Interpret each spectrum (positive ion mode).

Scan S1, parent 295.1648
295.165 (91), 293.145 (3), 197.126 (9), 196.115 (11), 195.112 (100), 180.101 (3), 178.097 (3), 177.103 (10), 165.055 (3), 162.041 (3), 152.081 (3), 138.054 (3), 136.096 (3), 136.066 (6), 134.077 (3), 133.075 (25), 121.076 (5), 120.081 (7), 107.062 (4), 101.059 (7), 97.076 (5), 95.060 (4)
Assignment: Ion formula probably C15H23N2O4+. (p = 0.61). Elutes at 157 s.
Fragment ions: 295.165 C15H23N2O4+ precursor; 195.112 C10H15N2O2+; 177.103 C10H13N2O+; 133.075 C8H9N2+; 121.076 C7H9N2+; 120.081 C8H10N+; 101.059 C5H9O2+; 97.076 C5H9N2+

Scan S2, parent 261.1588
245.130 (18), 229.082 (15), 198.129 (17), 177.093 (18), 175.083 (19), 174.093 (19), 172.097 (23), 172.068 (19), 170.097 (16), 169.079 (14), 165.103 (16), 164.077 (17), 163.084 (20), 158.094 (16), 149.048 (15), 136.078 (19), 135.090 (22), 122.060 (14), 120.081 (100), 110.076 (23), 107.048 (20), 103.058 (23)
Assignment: Tentative formulas, best first: C15H21N2O2+ 0.12. Low-mass fragments fit 170.097 C12H12N+, 120.081 C8H10N+. Elutes at 160 s.

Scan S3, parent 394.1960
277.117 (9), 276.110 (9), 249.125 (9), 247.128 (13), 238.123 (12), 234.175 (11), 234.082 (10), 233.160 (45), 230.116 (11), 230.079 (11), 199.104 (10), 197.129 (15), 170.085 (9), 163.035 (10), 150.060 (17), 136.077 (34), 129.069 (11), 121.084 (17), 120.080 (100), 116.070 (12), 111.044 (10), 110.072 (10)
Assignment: Likely formula C19H27N3O6 ([M+H]+, ion C19H28N3O6+). This scan alone may not settle the call. (p = 0.70). Elutes at 161 s.
Fragment ions: 277.117 C14H17N2O4+; 249.125 C13H17N2O3+; 247.128 C10H19N2O5+; 238.123 C16H16NO+; 230.116 C14H16NO2+; 230.079 C10H14O6+•; 197.129 C10H17N2O2+; 163.035 C4H7N2O5+; 129.069 C10H9+; 120.080 C8H10N+; 116.070 C5H10NO2+; 111.044 C6H7O2+; 110.072 C5H8N3+

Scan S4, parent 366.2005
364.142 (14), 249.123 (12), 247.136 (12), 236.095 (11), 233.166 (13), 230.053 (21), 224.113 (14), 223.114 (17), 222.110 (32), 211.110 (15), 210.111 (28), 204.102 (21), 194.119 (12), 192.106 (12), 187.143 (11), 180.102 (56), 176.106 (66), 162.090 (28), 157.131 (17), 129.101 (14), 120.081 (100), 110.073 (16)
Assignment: Ion formula probably C18H28N3O5+. This scan alone may not settle the call. (p = 0.72). Elutes at 161 s.
Chance of each structure for C18H27N3O5 [M+H]+: Phe-Ser-Leu, CC(C)CC(NC(=O)C(CO)NC(=O)C(N)Cc1ccccc1)C(=O)O, p=0.10; Phe-Ser-Ile, CCC(C)C(NC(=O)C(CO)NC(=O)C(N)Cc1ccccc1)C(=O)O, p=0.08; Phe-Leu-Ser, CC(C)CC(NC(=O)C(N)Cc1ccccc1)C(=O)NC(CO)C(=O)O, p=0.08; Ser-Phe-Ile, CCC(C)C(NC(=O)C(Cc1ccccc1)NC(=O)C(N)CO)C(=O)O, p=0.04; Phe-Ile-Ser, CCC(C)C(NC(=O)C(N)Cc1ccccc1)C(=O)NC(CO)C(=O)O, p=0.03; none of these, p=0.67
Fragment ions: 249.123 C13H17N2O3+; 236.095 C15H12N2O+•; 233.166 C14H21N2O+; 211.110 C15H15O+; 210.111 C11H16NO3+; 204.102 C12H14NO2+; 187.143 C9H19N2O2+; 180.102 C10H14NO2+; 176.106 C11H14NO+; 162.090 C10H12NO+; 129.101 C6H13N2O+; 120.081 C8H10N+

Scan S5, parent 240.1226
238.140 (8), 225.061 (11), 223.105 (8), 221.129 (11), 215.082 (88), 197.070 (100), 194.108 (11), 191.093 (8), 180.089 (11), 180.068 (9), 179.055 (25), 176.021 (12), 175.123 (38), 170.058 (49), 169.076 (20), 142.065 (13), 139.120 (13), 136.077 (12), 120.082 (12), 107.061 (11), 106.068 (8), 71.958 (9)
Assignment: Low-mass fragments fit 120.082 C8H10N+. Elutes at 162 s.

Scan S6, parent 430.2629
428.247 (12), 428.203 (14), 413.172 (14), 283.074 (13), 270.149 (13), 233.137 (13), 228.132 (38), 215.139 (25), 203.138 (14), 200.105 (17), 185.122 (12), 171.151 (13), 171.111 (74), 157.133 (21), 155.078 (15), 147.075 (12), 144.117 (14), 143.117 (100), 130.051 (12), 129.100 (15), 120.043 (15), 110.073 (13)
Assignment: Low-mass fragments fit 147.075 C5H11N2O3+, 130.051 C5H8NO3+. Elutes at 164 s.

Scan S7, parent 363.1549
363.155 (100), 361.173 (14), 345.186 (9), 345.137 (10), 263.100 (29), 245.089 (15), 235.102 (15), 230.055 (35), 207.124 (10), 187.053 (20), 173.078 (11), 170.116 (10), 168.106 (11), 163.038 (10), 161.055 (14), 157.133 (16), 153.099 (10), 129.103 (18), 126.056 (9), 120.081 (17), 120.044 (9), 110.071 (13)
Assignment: Ion formula probably C18H23N2O6+. (p = 0.63). Elutes at 164 s.
Chance of each structure for C18H22N2O6 [M+H]+: CC(C)(C)OC(=O)NC(Cc1ccccc1)C(=O)ON1C(=O)CCC1=O, p=0.44; none of these, p=0.56
Fragment ions: 363.155 C18H23N2O6+ precursor; 245.089 C10H15NO6+•; 230.055 C8H10N2O6+•; 170.116 C9H16NO2+; 163.038 C9H7O3+; 161.055 C5H9N2O4+; 157.133 C8H17N2O+; 129.103 C6H13N2O+; 126.056 C6H8NO2+; 120.081 C8H10N+; 120.044 C7H6NO+

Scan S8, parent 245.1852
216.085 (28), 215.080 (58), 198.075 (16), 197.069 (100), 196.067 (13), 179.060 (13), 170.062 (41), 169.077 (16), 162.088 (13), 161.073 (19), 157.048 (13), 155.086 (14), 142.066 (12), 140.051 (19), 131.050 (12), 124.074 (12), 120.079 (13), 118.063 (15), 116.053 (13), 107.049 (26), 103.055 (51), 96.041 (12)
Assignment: Ion formula probably C12H25N2O3+. This scan alone may not settle the call. Much of the strong signal is not assigned to this ion. Elutes at 167 s.

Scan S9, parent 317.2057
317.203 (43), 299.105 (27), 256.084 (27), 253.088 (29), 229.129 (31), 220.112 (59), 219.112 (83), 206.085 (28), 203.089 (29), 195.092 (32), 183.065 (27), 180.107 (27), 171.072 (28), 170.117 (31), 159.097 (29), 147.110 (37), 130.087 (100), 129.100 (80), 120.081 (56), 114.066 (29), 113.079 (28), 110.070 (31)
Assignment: Low-mass fragments fit 130.087 C6H12NO2+, 120.081 C8H10N+. Elutes at 167 s.

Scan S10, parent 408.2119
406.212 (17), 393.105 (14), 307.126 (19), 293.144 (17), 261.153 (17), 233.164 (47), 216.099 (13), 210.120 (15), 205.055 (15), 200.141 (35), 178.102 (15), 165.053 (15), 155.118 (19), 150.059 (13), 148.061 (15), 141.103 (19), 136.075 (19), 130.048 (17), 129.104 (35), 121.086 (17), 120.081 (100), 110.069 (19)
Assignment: Ion formula probably C20H30N3O6+. This scan alone may not settle the call. (p = 0.72). Elutes at 169 s.
Chance of each structure for C20H29N3O6 [M+H]+: Phe-Leu-Glu, CC(C)CC(NC(=O)C(N)Cc1ccccc1)C(=O)NC(CCC(=O)O)C(=O)O, p=0.14; Phe-Ile-Glu, CCC(C)C(NC(=O)C(N)Cc1ccccc1)C(=O)NC(CCC(=O)O)C(=O)O, p=0.05; Phe-Glu-Leu, CC(C)CC(NC(=O)C(CCC(=O)O)NC(=O)C(N)Cc1ccccc1)C(=O)O, p=0.03; none of these, p=0.78
Fragment ions: 233.164 C14H21N2O+; 216.099 C8H14N3O4+; 165.053 C7H7N3O2+•; 155.118 C8H15N2O+; 148.061 C5H10NO4+; 141.103 C7H13N2O+; 136.075 C8H10NO+; 120.081 C8H10N+

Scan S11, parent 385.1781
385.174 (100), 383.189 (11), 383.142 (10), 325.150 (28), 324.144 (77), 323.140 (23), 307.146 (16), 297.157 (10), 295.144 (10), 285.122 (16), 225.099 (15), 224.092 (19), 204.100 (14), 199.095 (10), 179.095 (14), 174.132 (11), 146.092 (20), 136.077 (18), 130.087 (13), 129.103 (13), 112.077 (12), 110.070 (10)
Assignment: Low-mass fragments fit 146.092 C5H12N3O2+, 136.077 C8H10NO+, 129.103 C6H13N2O+. Elutes at 171 s.

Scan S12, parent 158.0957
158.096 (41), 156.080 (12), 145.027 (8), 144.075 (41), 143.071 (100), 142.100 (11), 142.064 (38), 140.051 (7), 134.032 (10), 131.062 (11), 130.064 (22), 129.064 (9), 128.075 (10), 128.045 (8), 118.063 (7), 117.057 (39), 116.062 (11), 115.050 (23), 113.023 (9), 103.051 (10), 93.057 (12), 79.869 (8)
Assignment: Ion formula probably C11H12N+. This scan alone may not settle the call. Much of the strong signal is not assigned to this ion. Elutes at 172 s.

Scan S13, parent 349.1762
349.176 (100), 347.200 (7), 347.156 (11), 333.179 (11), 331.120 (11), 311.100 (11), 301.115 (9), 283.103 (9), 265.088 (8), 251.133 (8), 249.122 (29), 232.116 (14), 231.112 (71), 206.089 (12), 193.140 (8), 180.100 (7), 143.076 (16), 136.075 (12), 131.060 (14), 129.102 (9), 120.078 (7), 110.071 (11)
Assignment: Tentative formulas, best first: C18H25N2O5+ 0.17. Low-mass fragments fit 131.060 C8H7N2+. Elutes at 172 s.

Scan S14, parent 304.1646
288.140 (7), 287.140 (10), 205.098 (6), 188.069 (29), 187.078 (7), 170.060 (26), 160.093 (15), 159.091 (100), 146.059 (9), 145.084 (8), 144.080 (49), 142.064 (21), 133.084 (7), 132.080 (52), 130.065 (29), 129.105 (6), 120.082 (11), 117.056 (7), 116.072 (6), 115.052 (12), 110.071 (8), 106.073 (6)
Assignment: [M+H]+ of C16H21N3O3; a weak lead is tryptophylvaline, CC(C)C(NC(=O)C(N)Cc1c[nH]c2ccccc12)C(=O)O or something close to it. Class: Carboxylic acids and derivatives. (p = 0.70). Elutes at 173 s.
Chance of each structure for C16H21N3O3 [M+H]+: tryptophylvaline, CC(C)C(NC(=O)C(N)Cc1c[nH]c2ccccc12)C(=O)O, p=0.70; none of these, p=0.30
Fragment ions: 287.140 C16H19N2O3+; 205.098 C11H13N2O2+; 170.060 C11H8NO+; 159.091 C10H11N2+; 144.080 C10H10N+; 132.080 C9H10N+; 130.065 C9H8N+; 120.082 C8H10N+; 110.071 C5H8N3+

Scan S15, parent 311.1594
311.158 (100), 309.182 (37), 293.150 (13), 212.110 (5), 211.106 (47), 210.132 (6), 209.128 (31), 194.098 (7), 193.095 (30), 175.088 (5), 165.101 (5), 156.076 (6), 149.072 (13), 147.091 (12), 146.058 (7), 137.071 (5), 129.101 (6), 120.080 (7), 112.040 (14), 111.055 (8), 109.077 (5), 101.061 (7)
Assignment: Neutral losses: C6H10O4 to 165.101. Low-mass fragments fit 147.091 C9H11N2+, 120.080 C8H10N+, 112.040 C5H6NO2+, 111.055 C5H7N2O+, 109.077 C6H9N2+. Elutes at 177 s.

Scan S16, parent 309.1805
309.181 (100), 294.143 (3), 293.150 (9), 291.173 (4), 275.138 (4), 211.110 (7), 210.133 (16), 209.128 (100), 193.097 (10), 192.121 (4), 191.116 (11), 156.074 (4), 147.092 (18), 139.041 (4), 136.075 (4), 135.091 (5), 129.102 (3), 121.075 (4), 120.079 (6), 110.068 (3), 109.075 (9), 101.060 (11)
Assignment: Ion formula probably C16H25N2O4+. This spectrum alone may not be enough to confirm it. (p = 0.56). Elutes at 181 s.
Fragment ions: 309.181 C16H25N2O4+ precursor; 293.150 C15H21N2O4+; 275.138 C15H19N2O3+; 209.128 C11H17N2O2+; 193.097 C10H13N2O2+; 147.092 C9H11N2+; 135.091 C8H11N2+; 121.075 C7H9N2+; 109.075 C6H9N2+; 101.060 C5H9O2+

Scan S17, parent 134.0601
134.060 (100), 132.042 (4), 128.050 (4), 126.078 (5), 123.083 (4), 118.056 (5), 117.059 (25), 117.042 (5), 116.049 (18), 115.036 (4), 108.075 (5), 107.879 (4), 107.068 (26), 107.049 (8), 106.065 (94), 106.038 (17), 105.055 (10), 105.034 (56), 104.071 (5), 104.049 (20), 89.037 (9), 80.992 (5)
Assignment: Likely formula C8H7NO ([M+H]+, ion C8H8NO+). This scan alone may not settle the call. (p = 0.93). Elutes at 183 s.
Chance of each structure for C8H7NO [M+H]+: 2-Oxindole, O=C1Cc2ccccc2N1, p=0.16; 3-hydroxyindole, Oc1c[nH]c2ccccc12, p=0.04; none of these, p=0.80
Fragment ions: 134.060 C8H8NO+ precursor; 116.049 C8H6N+; 107.049 C7H7O+; 106.065 C7H8N+; 105.034 C7H5O+; 104.049 C7H6N+; 89.037 C7H5+

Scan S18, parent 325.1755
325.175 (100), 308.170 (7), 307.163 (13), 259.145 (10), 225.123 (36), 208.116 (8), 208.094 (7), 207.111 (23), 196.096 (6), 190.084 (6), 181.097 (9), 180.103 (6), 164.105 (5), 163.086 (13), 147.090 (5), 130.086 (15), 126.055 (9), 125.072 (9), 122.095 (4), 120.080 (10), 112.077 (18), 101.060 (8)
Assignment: Likely formula C16H24N2O5 ([M+H]+, ion C16H25N2O5+). This scan alone may not settle the call. (p = 0.71). Elutes at 186 s.
Fragment ions: 325.175 C16H25N2O5+ precursor; 307.163 C16H23N2O4+; 259.145 C15H19N2O2+; 225.123 C11H17N2O3+; 207.111 C11H15N2O2+; 196.096 C10H14NO3+; 181.097 C9H13N2O2+; 180.103 C10H14NO2+; 163.086 C9H11N2O+; 130.086 C6H12NO2+; 126.055 C6H8NO2+; 125.072 C6H9N2O+; 120.080 C8H10N+; 112.077 C6H10NO+; 101.060 C5H9O2+

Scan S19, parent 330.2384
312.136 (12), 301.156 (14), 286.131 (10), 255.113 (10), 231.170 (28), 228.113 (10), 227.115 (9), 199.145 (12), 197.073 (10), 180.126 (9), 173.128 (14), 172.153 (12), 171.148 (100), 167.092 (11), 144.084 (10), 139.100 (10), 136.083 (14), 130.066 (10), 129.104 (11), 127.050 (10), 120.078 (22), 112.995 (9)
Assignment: Ion formula probably C16H32N3O4+. This scan alone may not settle the call. Elutes at 190 s.

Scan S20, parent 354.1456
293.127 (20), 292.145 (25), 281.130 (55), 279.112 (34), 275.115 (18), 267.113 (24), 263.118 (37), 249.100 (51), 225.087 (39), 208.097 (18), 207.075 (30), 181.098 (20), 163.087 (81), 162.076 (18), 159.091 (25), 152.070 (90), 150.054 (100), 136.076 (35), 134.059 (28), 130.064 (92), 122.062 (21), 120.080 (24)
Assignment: Likely formula C19H19N3O4 ([M+H]+, ion C19H20N3O4+). (p = 0.84). Elutes at 194 s.
Chance of each structure for C19H19N3O4 [M+H]+: Cc1ncc(CO)c(C2NC(C(=O)O)Cc3c2[nH]c2ccccc32)c1O, p=0.46; Cc1ncc(CO)c(C=NC(Cc2c[nH]c3ccccc23)C(=O)O)c1O, p=0.09; O=C(O)C1=CC(=CC=NC(Cc2c[nH]c3ccccc23)C(=O)O)CCN1, p=0.03; none of these, p=0.42
Fragment ions: 293.127 C18H17N2O2+; 292.145 C18H18N3O+; 281.130 C17H17N2O2+; 279.112 C17H15N2O2+; 275.115 C15H17NO4+•; 267.113 C16H15N2O2+; 263.118 C17H15N2O+; 249.100 C13H15NO4+•; 225.087 C10H13N2O4+; 208.097 C11H14NO3+; 207.075 C10H11N2O3+; 181.098 C9H13N2O2+; 163.087 C9H11N2O+; 162.076 C6H12NO4+; 159.091 C10H11N2+; 152.070 C8H10NO2+; 150.054 C8H8NO2+; 136.076 C8H10NO+; 134.059 C8H8NO+; 130.064 C9H8N+; 120.080 C8H10N+

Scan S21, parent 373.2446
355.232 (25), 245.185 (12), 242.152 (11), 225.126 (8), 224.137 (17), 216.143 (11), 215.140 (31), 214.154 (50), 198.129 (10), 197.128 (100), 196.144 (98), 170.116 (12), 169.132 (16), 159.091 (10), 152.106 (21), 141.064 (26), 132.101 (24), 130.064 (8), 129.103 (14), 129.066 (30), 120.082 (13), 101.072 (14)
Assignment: [M+H]+ of C17H32N4O5; a weak lead is Gln-Ile-Leu, CCC(C)C(NC(=O)C(N)CCC(N)=O)C(=O)NC(CC(C)C)C(=O)O or something close to it. (p = 0.51). Elutes at 205 s.
Fragment ions: 355.232 C17H31N4O4+; 245.185 C12H25N2O3+; 215.140 C10H19N2O3+; 214.154 C10H20N3O2+; 198.129 C14H16N+; 197.128 C10H17N2O2+; 196.144 C10H18N3O+; 169.132 C9H17N2O+; 159.091 C10H11N2+; 152.106 C9H14NO+; 129.103 C6H13N2O+; 129.066 C5H9N2O2+; 101.072 C4H9N2O+

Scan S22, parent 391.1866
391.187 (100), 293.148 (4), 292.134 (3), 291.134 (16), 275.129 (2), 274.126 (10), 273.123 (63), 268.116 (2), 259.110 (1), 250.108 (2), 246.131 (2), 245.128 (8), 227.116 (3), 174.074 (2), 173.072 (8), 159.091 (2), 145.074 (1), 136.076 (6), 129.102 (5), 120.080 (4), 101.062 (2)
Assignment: Neutral losses: C6H10O4 to 245.128. Low-mass fragments fit 136.076 C8H10NO+, 120.080 C8H10N+. Elutes at 207 s.

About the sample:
Organism: Homo sapiens
Instrument: maXis
Study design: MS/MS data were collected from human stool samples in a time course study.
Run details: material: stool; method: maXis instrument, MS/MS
Project: Human Stool Study from Human Stool
